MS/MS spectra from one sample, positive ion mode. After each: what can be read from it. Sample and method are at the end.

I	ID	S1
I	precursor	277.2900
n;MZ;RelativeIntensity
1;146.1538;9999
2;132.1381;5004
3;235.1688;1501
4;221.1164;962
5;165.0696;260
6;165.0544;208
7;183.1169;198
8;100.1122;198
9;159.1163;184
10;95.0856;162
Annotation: No confident formula. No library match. Observed at 5230 s.

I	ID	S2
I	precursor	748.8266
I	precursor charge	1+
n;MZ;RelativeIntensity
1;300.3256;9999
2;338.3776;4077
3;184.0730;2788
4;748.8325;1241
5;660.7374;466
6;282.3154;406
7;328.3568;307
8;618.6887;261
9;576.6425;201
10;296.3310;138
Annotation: Tentative formulas, best first: C51H106NO+ 0.75. If C51H106NO+: fragment formulas: 660.7374 C46H94N+, 338.3776 C23H48N+, 300.3256 C19H42NO+, 282.3154 C19H40N+. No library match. Observed at 4534 s.

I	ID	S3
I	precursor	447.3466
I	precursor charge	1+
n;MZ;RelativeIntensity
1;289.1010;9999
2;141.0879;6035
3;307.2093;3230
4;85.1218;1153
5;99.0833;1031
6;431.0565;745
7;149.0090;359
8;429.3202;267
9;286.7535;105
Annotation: Best ion formula, uncertain: C28H47O4+. Some main peaks are unassigned, so the spectrum may be mixed. Observed at 4797 s.

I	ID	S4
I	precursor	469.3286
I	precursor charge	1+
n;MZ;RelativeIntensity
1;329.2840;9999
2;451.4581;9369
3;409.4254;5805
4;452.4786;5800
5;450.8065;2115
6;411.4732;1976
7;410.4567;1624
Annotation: Best ion formula, uncertain: C30H45O4+. Observed at 4854 s.

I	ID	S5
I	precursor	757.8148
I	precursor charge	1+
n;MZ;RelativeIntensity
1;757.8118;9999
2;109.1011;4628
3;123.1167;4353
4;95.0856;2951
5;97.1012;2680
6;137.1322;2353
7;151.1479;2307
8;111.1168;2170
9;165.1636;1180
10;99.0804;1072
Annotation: Tentative formulas, best first: C53H105O+ 0.59. Top candidate: [M+H]+ of C53H104O. If C53H105O+: fragment formulas: 165.1636 C12H21+, 151.1479 C11H19+, 137.1322 C10H17+, 123.1167 C9H15+, 111.1168 C8H15+, 109.1011 C8H13+, 99.0804 C6H11O+, 97.1012 C7H13+, 95.0856 C7H11+. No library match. Observed at 4352 s.

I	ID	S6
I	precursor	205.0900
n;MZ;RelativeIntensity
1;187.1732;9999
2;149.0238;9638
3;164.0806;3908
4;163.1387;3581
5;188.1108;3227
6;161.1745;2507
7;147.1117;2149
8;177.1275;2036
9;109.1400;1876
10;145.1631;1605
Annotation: No confident formula. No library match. Observed at 4651 s.

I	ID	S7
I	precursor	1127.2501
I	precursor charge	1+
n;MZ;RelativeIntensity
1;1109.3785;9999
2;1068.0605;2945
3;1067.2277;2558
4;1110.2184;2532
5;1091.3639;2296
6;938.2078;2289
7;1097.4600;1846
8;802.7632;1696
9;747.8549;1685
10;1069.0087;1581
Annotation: Mass differences fit NH3 to 1110.2184, C2H4O2 to 1067.2277. No confident formula. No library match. Observed at 4633 s.

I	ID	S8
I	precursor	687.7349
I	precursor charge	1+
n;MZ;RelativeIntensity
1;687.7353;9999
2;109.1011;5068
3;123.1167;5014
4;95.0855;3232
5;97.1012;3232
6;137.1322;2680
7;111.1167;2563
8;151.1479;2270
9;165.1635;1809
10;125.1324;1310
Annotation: Small ions: 151.1479 C11H19+, 137.1322 C10H17+, 125.1324 C9H17+, 123.1167 C9H15+, 111.1167 C8H15+, 109.1011 C8H13+, 97.1012 C7H13+, 95.0855 C7H11+. Tentative formulas, best first: C48H95O+ 0.19. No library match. Observed at 4274 s.

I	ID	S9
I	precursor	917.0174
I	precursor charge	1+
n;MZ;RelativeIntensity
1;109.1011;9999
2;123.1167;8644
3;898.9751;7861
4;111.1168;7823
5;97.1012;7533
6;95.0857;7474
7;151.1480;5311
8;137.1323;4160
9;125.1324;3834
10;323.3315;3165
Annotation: Small ions: 151.1480 C11H19+, 137.1323 C10H17+, 125.1324 C9H17+, 123.1167 C9H15+, 111.1168 C8H15+, 109.1011 C8H13+, 97.1012 C7H13+, 95.0857 C7H11+. No confident formula. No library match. Observed at 4455 s.

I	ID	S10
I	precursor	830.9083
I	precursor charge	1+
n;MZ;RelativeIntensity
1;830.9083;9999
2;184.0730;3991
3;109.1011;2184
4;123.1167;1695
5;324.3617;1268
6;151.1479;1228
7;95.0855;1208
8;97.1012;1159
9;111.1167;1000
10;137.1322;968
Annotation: Small ions: 151.1479 C11H19+, 137.1322 C10H17+, 123.1167 C9H15+, 111.1167 C8H15+, 109.1011 C8H13+, 97.1012 C7H13+, 95.0855 C7H11+. No confident formula. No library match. Observed at 4381 s.

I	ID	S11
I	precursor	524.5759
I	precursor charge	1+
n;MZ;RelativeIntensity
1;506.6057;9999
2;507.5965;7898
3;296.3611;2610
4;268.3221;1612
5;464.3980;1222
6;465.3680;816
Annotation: Best ion formula, uncertain: C35H74NO+. A better scan would help confirm this. Observed at 5056 s.

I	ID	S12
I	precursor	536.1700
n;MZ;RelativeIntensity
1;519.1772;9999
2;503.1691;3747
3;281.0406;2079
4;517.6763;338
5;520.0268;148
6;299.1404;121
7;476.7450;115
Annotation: Reads as siloxane background ion. A better scan would help confirm this. Confidence 0.93. Observed at 4946 s.

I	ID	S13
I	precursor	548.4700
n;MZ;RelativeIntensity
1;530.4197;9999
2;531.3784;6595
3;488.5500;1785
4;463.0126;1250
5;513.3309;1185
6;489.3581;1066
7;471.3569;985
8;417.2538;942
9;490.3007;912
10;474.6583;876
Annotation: Best ion formula, uncertain: C34H62NO4+. A better scan would help confirm this. Observed at 5213 s.

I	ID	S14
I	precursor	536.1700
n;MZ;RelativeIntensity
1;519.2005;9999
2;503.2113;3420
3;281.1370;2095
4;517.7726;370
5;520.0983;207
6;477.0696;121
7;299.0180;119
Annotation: Reads as siloxane background ion. A better scan would help confirm this. Confidence 0.93. Observed at 5078 s.

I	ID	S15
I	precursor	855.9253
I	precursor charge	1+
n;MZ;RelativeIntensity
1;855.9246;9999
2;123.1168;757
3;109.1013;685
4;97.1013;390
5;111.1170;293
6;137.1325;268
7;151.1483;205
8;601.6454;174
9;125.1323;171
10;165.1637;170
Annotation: Small ions: 165.1637 C12H21+, 151.1483 C11H19+, 137.1325 C10H17+, 125.1323 C9H17+, 123.1168 C9H15+, 111.1170 C8H15+, 109.1013 C8H13+, 97.1013 C7H13+. No confident formula. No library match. Observed at 4437 s.

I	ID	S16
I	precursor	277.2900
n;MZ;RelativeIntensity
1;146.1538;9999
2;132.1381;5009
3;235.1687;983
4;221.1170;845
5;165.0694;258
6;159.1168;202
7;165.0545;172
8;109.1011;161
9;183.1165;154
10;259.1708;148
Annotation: No confident formula. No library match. Observed at 5364 s.

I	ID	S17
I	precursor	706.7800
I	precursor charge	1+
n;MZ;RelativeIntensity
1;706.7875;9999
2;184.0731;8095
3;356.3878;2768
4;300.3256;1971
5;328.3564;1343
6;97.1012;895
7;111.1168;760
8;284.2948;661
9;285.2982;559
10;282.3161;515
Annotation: Small ions: 111.1168 C8H15+, 97.1012 C7H13+. No confident formula. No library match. Observed at 4284 s.

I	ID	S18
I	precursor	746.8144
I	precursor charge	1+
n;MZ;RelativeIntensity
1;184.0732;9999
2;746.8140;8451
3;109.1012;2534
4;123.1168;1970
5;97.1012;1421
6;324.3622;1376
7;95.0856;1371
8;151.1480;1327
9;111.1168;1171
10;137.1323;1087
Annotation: Small ions: 151.1480 C11H19+, 137.1323 C10H17+, 123.1168 C9H15+, 111.1168 C8H15+, 109.1012 C8H13+, 97.1012 C7H13+, 95.0856 C7H11+. No confident formula. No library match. Observed at 4288 s.

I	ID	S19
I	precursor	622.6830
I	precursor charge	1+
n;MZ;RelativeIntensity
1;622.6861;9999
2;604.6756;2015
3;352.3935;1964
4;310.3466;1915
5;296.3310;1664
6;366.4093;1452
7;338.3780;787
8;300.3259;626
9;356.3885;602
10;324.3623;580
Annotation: C42H88NO+; most likely C42H87NO as [M+H]+. No structure assigned. Confidence 0.83. Observed at 4302 s.
Assigned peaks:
  m/z 622.6861 precursor
  m/z 604.6756 C42H86N+ (loss of H2O)
  m/z 366.4093 C25H52N+
  m/z 356.3885 C23H50NO+
  m/z 352.3935 C24H50N+
  m/z 338.3780 C23H48N+
  m/z 324.3623 C22H46N+
  m/z 310.3466 C21H44N+
  m/z 300.3259 C19H42NO+
  m/z 296.3310 C20H42N+

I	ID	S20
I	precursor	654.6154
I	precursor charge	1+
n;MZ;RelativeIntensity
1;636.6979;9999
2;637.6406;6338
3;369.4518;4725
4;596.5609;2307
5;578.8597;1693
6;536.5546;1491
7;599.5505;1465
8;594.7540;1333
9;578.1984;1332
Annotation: Best ion formula, uncertain: C44H80NO2+. A better scan would help confirm this. Observed at 4338 s.

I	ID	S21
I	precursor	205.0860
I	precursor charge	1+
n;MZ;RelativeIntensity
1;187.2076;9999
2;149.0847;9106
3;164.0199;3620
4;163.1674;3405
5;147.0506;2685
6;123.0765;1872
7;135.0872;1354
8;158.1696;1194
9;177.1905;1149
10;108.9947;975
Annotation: Best ion formula, uncertain: C12H13O3+. A better scan would help confirm this. Some main peaks are unassigned, so the spectrum may be mixed. Observed at 5236 s.

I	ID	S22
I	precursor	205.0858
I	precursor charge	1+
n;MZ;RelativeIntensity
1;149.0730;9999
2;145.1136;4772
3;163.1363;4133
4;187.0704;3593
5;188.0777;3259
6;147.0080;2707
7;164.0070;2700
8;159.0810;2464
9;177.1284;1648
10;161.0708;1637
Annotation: Best ion formula, uncertain: C12H13O3+. The call may need more than this one scan. Some main peaks are unassigned, so the spectrum may be mixed. Observed at 4711 s.

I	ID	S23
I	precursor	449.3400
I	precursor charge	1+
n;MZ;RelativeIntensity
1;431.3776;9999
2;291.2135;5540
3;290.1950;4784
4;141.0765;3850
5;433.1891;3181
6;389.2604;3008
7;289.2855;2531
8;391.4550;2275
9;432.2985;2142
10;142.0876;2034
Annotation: Small ions: 142.0876 C7H12NO2+. No confident formula. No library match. Observed at 5246 s.

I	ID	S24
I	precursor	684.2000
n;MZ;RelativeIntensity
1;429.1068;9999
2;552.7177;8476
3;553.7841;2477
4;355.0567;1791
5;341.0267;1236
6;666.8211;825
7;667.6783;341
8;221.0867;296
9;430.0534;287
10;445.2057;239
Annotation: Reads as siloxane background ion. A better scan would help confirm this. Confidence 0.93. Observed at 5406 s.

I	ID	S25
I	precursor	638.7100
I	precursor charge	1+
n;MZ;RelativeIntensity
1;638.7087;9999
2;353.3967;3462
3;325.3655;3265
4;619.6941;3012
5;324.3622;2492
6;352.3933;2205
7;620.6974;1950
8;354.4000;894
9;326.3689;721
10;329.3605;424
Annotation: Reads as inorganic or metal-containing ion. A better scan would help confirm this. Confidence 0.78. Observed at 4456 s.

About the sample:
Organism or sample type: Homo sapiens
Instrument: LTQ Orbitrap Velos
Treatment: mock infection (control)
Material: primary lung fibroblasts
Method: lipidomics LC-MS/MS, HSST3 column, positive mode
Time: 24 h
Study: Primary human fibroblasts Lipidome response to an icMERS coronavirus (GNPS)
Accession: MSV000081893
